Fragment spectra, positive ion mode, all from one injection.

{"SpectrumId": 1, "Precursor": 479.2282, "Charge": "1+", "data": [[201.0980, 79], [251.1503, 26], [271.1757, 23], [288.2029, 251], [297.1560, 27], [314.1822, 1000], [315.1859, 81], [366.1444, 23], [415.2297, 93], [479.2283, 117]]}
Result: Formula: undetermined. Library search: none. RT = 1.7 min

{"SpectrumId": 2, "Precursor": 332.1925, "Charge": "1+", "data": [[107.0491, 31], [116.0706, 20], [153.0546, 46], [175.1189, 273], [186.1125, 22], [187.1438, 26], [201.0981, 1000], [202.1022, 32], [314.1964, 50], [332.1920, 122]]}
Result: Formula: undetermined. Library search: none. RT = 1.6 min

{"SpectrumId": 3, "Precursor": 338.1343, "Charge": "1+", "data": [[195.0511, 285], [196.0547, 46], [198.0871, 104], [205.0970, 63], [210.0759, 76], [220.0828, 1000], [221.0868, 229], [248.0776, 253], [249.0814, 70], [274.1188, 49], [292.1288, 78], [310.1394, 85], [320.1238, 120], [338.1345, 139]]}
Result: Precursor loses H2O to 320.1238. Best ion formula, uncertain: C15H20N3O6+. Estimated probability 0.85. RT = 1.2 min

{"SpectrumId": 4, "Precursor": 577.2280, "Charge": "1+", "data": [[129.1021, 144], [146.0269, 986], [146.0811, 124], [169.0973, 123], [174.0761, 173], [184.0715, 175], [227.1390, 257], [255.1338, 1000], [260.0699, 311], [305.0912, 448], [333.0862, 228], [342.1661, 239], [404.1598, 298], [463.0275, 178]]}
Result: By mass alone: 169.0973 C8H13N2O2+, 146.0811 C6H12NO3+. Formula: undetermined. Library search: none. RT = 2.1 min

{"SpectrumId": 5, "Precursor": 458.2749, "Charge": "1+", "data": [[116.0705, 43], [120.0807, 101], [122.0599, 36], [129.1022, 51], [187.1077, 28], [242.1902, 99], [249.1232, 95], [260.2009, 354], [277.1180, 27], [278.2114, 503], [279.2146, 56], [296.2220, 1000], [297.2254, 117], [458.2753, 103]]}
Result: Precursor loses C6H10O5 to 296.2220, C6H12O6 to 278.2114. Best ion formula, uncertain: C23H40NO8+. Estimated probability 0.59. RT = 2.4 min

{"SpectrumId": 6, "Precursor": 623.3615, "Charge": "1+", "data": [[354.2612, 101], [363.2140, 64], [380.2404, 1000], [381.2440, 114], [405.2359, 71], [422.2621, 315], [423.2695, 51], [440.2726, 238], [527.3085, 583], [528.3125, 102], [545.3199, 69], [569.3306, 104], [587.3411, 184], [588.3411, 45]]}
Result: Precursor loses 2 H2O to 587.3411, 3 H2O to 569.3306. Formula: undetermined. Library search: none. RT = 2.2 min

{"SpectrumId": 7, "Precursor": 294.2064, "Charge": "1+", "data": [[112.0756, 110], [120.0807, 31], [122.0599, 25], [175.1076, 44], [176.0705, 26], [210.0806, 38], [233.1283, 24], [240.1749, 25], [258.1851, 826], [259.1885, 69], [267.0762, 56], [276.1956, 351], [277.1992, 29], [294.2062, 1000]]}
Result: Precursor loses H2O to 276.1956, 2 H2O to 258.1851. Main product ions: 276.1956 C17H26NO2+, 258.1851 C17H24NO+, 112.0756 C6H10NO+. Likely formula C17H27NO3 ([M+H]+, ion C17H28NO3+). Estimated probability 0.71. RT = 2.4 min

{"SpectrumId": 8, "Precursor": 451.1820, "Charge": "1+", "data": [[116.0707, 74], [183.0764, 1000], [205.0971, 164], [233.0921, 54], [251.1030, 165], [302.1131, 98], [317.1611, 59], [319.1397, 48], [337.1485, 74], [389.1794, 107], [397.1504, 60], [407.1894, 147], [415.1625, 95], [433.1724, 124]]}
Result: Precursor loses H2O to 433.1724. Peaks explained: 251.1030 C12H15N2O4+, 205.0971 C11H13N2O2+, 183.0764 C8H11N2O3+. Best ion formula, uncertain: C20H27N4O8+. Estimated probability 0.72. RT = 1.6 min

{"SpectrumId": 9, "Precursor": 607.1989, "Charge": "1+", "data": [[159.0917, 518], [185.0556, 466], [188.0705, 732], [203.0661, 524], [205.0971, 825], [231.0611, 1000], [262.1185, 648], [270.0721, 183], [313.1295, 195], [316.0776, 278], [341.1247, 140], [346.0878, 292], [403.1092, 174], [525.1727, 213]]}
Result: By mass alone: 159.0917 C10H11N2+. Often a marker: 159.0917 (tryptophan immonium); isomers are possible. Formula: undetermined. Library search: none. RT = 2.1 min

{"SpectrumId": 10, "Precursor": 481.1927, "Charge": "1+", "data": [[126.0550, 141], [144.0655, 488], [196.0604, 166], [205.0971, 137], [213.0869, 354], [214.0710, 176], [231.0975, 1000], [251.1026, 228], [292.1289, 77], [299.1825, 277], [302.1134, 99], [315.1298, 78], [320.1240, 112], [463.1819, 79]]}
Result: By mass alone: 144.0655 C6H10NO3+. Candidate ion formulas, none certain: C21H29N4O9+ 0.26. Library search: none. RT = 2.2 min

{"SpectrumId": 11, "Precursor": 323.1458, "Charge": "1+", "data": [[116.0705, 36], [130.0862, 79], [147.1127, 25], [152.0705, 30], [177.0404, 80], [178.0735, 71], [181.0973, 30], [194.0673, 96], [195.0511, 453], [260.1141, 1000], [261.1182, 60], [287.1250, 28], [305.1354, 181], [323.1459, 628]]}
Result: Precursor loses H2O to 305.1354. Candidate ion formulas, none certain: C13H27N2O3S2+ 0.25. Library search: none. RT = 0.6 min

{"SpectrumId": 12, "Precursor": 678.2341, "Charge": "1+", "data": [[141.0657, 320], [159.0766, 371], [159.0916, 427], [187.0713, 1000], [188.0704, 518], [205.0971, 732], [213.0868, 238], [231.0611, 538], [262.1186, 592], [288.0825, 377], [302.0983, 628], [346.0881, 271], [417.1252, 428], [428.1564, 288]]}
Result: By mass alone: 159.0916 C10H11N2+, 159.0766 C6H11N2O3+, 141.0657 C6H9N2O2+. Often a marker: 159.0916 (tryptophan immonium); isomers are possible. Candidate ion formulas, none certain: C27H40N3O17+ 0.38. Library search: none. RT = 2.2 min

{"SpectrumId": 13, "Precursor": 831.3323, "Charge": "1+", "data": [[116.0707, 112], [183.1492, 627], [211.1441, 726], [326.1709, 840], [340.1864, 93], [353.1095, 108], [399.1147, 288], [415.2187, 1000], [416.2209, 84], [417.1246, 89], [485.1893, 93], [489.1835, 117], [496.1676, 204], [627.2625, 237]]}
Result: By mass alone: 116.0707 C5H10NO2+. Formula: undetermined. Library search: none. RT = 2.3 min

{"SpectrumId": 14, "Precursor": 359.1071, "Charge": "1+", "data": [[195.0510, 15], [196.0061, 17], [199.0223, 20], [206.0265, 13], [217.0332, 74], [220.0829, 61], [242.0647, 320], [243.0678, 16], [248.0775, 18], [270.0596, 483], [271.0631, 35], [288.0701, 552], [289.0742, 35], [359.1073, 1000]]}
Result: Candidate ion formulas, none certain: C12H20N2NaO9+ 0.11. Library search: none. RT = 1.3 min

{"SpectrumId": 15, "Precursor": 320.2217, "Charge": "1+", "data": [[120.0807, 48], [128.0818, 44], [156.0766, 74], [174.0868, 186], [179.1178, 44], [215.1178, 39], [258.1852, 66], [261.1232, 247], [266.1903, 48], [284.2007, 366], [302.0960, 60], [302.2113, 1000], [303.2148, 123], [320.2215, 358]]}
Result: Precursor loses H2O to 302.2113, 2 H2O to 284.2007. Fragment formulas: 302.2113 C19H28NO2+, 284.2007 C19H26NO+, 258.1852 C17H24NO+, 120.0807 C8H10N+. Likely formula C19H29NO3 ([M+H]+, ion C19H30NO3+). Estimated probability 0.77. RT = 2.3 min

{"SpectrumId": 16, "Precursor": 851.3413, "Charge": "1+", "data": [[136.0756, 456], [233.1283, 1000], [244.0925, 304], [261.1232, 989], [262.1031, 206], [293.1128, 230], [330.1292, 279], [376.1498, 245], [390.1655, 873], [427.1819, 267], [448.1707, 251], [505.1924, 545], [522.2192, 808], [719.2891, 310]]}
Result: Formula: undetermined. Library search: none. RT = 1.8 min

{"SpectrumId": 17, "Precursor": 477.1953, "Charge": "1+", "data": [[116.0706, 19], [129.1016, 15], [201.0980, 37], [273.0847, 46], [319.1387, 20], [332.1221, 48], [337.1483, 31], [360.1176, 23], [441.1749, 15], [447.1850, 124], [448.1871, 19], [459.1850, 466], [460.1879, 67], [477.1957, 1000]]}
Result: Precursor loses H2O to 459.1850, CH2O to 447.1850. Main product ions: 459.1850 C20H28N4NaO7+, 447.1850 C19H28N4NaO7+, 332.1221 C14H19N3NaO5+, 273.0847 C12H14N2NaO4+. Best ion formula, uncertain: C20H30N4NaO8+. Estimated probability 0.57. RT = 2.1 min

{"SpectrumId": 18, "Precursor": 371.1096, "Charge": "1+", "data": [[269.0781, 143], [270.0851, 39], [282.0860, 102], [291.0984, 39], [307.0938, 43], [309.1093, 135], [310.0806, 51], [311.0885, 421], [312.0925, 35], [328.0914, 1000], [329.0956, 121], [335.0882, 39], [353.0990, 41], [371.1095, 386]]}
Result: Precursor loses C2H4O2 to 311.0885. Candidate ion formulas, none certain: C15H19N2O9+ 0.41. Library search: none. RT = 1.8 min

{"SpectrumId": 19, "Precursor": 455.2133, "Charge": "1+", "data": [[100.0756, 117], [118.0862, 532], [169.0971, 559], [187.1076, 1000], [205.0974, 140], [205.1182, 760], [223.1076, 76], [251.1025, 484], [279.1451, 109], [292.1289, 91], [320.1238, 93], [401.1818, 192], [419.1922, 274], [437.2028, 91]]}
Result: Precursor loses 2 H2O to 419.1922, 3 H2O to 401.1818. Assigned ions: 419.1922 C20H27N4O6+, 251.1025 C12H15N2O4+, 205.1182 C8H17N2O4+, 187.1076 C8H15N2O3+, 169.0971 C8H13N2O2+, 118.0862 C5H12NO2+. Likely formula C20H30N4O8 ([M+H]+, ion C20H31N4O8+). Estimated probability 0.86. RT = 2.1 min

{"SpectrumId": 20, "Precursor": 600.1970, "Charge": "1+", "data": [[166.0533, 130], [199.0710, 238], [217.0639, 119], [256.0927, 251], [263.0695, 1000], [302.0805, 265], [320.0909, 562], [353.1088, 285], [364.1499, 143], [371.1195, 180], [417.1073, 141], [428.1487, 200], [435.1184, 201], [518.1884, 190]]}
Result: Candidate ion formulas, none certain: C32H30N3O9+ 0.09. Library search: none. RT = 1.8 min

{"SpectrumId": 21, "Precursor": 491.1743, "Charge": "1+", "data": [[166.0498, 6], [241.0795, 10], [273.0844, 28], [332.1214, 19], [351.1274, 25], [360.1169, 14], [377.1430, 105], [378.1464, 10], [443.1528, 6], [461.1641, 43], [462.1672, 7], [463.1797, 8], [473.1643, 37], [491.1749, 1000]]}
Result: Precursor loses H2O to 473.1643, CH2O to 461.1641. Likely formula C20H28N4O9 ([M+Na]+, ion C20H28N4NaO9+). Likely class: Polypeptides. This ion alone may not settle the call. Estimated probability 0.90. RT = 1.6 min

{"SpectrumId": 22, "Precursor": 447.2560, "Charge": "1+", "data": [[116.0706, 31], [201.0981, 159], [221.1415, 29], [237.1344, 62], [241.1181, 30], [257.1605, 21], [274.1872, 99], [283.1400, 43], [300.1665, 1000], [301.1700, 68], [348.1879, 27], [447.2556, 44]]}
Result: Formula: undetermined. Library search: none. RT = 2.4 min

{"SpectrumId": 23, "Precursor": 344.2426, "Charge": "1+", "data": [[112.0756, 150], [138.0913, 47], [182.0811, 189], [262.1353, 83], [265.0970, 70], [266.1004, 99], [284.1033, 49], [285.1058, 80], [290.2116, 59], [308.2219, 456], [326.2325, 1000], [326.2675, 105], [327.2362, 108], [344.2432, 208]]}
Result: Precursor loses H2O to 326.2325, 2 H2O to 308.2219. Main product ions: 326.2325 C18H32NO4+, 308.2219 C18H30NO3+. Likely formula C18H33NO5 ([M+H]+, ion C18H34NO5+). Estimated probability 0.71. RT = 2.4 min

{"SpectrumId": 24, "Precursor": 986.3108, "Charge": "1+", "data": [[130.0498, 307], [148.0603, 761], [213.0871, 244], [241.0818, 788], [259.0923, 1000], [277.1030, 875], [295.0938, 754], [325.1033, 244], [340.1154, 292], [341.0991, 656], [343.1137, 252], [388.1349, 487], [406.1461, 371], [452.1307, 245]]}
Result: Main product ions: 259.0923 C10H15N2O6+, 241.0818 C10H13N2O5+, 213.0871 C9H13N2O4+, 148.0603 C5H10NO4+, 130.0498 C5H8NO3+. Tentatively Nc1nc2ncc(CN(C=O)c3ccc(C(=O)NC(CCC(=O)NC(CCC(=O)NC(CCC(=O)NC(CCC(=O)NC(CCC(=O)O)C(=O)O)C(=O)O)C(=O)O)C(=O)O)C(=O)O)cc3)nc2c(=O)[nH]1 or a related isomer (C40H47N11O19, [M+H]+). Likely class: Carboxylic acids and derivatives. Estimated probability 0.52. RT = 1.8 min.
Possible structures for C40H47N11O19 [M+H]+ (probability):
  Nc1nc2ncc(CN(C=O)c3ccc(C(=O)NC(CCC(=O)NC(CCC(=O)NC(CCC(=O)NC(CCC(=O)NC(CCC(=O)O)C(=O)O)C(=O)O)C(=O)O)C(=O)O)C(=O)O)cc3)nc2c(=O)[nH]1 16%
  something else 84%

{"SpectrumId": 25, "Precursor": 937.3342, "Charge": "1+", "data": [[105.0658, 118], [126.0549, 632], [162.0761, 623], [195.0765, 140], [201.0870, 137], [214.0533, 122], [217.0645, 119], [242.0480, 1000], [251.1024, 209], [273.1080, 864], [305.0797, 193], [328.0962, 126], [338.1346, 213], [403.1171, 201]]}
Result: By mass alone: 105.0658 C3H9N2O2+. Formula: undetermined. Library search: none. RT = 1.8 min

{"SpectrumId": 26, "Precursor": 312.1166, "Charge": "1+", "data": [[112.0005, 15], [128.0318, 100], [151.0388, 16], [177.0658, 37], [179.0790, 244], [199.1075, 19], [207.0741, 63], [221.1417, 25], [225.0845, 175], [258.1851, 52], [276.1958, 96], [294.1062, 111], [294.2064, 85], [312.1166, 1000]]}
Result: Precursor loses H2O to 294.1062. Main product ions: 225.0845 C8H14N2NaO4+, 179.0790 C7H12N2NaO2+. Likely formula C11H19N3O6 ([M+Na]+, ion C11H19N3NaO6+). Estimated probability 0.79. RT = 1.6 min

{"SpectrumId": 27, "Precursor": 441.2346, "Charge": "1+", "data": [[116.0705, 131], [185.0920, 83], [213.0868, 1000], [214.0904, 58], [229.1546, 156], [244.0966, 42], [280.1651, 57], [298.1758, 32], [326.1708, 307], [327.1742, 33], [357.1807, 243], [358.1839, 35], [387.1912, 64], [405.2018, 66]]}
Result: Main product ions: 326.1708 C15H24N3O5+, 229.1546 C11H21N2O3+, 213.0868 C9H13N2O4+. Likely formula C20H32N4O7 ([M+H]+, ion C20H33N4O7+). Estimated probability 0.71. RT = 2.2 min

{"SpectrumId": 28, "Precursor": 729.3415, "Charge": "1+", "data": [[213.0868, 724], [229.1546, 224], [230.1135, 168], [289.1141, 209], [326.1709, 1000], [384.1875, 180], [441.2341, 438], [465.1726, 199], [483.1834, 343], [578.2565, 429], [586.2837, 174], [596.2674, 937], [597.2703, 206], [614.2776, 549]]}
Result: Formula: undetermined. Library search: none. RT = 2.3 min

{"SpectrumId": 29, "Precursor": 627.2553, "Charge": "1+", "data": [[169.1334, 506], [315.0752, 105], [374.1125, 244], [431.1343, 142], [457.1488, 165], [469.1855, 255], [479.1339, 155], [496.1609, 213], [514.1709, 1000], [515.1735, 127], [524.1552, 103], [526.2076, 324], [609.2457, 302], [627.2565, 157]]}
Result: Precursor loses H2O to 609.2457. Candidate ion formulas, none certain: C32H39N2O11+ 0.27. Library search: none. RT = 1.2 min

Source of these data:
Organism: Streptomyces sp.
MS platform: Q Exactive
Medium: ISP-2 agar
Time: 14 days
Extract: methanol
Material: culture extract
Method: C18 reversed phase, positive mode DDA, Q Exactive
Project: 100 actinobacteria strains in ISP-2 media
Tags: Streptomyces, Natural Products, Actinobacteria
